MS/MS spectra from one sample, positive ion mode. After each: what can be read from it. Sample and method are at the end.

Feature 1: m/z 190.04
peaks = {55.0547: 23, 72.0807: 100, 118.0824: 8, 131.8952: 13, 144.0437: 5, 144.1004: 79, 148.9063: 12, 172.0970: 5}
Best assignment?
Likely inorganic or metal-containing ion. This scan alone may not settle the call. (p = 0.78). tR 301 s.

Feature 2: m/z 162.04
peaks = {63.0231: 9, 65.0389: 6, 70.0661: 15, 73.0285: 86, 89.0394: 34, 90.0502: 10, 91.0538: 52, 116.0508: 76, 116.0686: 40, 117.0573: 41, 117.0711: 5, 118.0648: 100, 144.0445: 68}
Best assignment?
Small ions: 73.0285 C3H5O2+. Formula: undetermined. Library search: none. tR 334 s.

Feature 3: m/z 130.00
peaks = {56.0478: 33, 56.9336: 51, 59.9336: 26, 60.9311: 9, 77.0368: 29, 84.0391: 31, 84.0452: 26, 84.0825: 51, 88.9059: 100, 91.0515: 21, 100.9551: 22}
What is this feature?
Likely inorganic or metal-containing ion. This scan alone may not settle the call. (p = 0.78). tR 336 s.

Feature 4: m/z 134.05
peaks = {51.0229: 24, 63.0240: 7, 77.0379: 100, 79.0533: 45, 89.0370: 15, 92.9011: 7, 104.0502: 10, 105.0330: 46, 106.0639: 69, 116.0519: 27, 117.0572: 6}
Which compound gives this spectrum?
Likely inorganic or metal-containing ion. This scan alone may not settle the call. (p = 0.78). tR 301 s.

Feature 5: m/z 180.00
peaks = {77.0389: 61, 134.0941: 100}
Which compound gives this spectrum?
Likely inorganic or metal-containing ion. This scan alone may not settle the call. (p = 0.78). tR 323 s.

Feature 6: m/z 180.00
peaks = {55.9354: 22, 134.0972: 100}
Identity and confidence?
Likely inorganic or metal-containing ion. This scan alone may not settle the call. (p = 0.78). tR 308 s.

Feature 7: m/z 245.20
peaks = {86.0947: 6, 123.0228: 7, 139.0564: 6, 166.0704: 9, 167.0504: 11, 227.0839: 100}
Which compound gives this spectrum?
Likely inorganic or metal-containing ion. This scan alone may not settle the call. (p = 0.78). tR 313 s.

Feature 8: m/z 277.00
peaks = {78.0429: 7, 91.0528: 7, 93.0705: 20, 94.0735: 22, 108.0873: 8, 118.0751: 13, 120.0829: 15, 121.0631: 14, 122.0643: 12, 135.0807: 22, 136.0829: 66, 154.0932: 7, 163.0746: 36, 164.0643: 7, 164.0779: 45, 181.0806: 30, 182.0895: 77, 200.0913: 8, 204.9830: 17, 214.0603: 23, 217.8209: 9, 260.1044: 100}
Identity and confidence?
Likely inorganic or metal-containing ion. This scan alone may not settle the call. (p = 0.78). tR 313 s.

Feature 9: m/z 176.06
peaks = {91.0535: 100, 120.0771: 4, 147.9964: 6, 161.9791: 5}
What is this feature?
Likely inorganic or metal-containing ion. This scan alone may not settle the call. (p = 0.78). tR 334 s.

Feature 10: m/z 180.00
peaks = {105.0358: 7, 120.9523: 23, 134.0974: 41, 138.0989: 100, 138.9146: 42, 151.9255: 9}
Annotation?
Likely inorganic or metal-containing ion. This scan alone may not settle the call. (p = 0.78). tR 321 s.

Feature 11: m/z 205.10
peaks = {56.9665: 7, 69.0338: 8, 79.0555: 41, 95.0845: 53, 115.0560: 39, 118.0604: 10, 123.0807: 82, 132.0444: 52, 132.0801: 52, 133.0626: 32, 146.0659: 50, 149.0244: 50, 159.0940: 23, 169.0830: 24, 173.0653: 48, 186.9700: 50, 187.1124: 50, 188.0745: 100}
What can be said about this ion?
Small ions: 69.0338 C4H5O+. Formula: undetermined. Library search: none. The spectrum may be mixed. tR 299 s.

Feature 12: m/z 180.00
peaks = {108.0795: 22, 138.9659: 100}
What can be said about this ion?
Likely inorganic or metal-containing ion. This scan alone may not settle the call. (p = 0.78). tR 326 s.

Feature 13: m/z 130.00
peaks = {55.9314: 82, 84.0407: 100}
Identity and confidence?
Likely inorganic or metal-containing ion. This scan alone may not settle the call. (p = 0.78). tR 302 s.

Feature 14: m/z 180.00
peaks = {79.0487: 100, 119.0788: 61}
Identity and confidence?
Likely inorganic or metal-containing ion. This scan alone may not settle the call. (p = 0.78). tR 313 s.

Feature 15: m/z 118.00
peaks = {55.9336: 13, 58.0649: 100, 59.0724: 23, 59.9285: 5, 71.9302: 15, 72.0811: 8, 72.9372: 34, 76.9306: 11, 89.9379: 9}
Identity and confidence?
Likely inorganic or metal-containing ion. (p = 0.80). tR 299 s.

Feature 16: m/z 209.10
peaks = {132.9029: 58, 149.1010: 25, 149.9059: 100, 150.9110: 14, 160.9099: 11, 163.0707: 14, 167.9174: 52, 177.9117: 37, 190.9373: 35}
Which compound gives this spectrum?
Likely inorganic or metal-containing ion. (p = 0.80). tR 316 s.

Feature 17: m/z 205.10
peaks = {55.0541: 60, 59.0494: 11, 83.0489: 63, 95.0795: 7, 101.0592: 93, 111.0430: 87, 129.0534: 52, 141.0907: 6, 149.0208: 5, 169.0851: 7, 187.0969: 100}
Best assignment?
Likely inorganic or metal-containing ion. This scan alone may not settle the call. (p = 0.78). tR 323 s.

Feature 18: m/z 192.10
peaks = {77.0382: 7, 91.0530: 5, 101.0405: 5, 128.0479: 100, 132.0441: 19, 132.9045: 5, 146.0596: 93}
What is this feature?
Likely inorganic or metal-containing ion. This scan alone may not settle the call. (p = 0.78). tR 335 s.

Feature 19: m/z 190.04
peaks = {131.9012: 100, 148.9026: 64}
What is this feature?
Likely inorganic or metal-containing ion. This scan alone may not settle the call. (p = 0.78). tR 306 s.

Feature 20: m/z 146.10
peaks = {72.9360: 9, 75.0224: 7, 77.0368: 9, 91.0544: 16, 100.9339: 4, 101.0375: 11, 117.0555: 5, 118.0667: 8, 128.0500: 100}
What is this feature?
Likely inorganic or metal-containing ion. This scan alone may not settle the call. (p = 0.78). tR 335 s.

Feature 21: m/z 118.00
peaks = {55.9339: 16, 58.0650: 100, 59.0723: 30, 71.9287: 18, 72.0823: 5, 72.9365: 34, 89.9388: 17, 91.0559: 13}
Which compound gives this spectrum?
Likely inorganic or metal-containing ion. (p = 0.80). tR 336 s.

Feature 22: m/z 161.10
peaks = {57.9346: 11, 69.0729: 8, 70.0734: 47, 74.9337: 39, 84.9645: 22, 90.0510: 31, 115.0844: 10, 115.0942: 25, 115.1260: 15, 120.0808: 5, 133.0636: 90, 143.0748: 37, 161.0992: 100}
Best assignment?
Likely inorganic or metal-containing ion. This scan alone may not settle the call. (p = 0.78). tR 325 s.

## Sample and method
Species: Mus musculus
Mass spectrometer: ABI Sciex 5600 TripleTOF
Genotype: Ahr heterozygous (Ahr+/-)
Material: serum
Treatment: none (chow diet)
Sample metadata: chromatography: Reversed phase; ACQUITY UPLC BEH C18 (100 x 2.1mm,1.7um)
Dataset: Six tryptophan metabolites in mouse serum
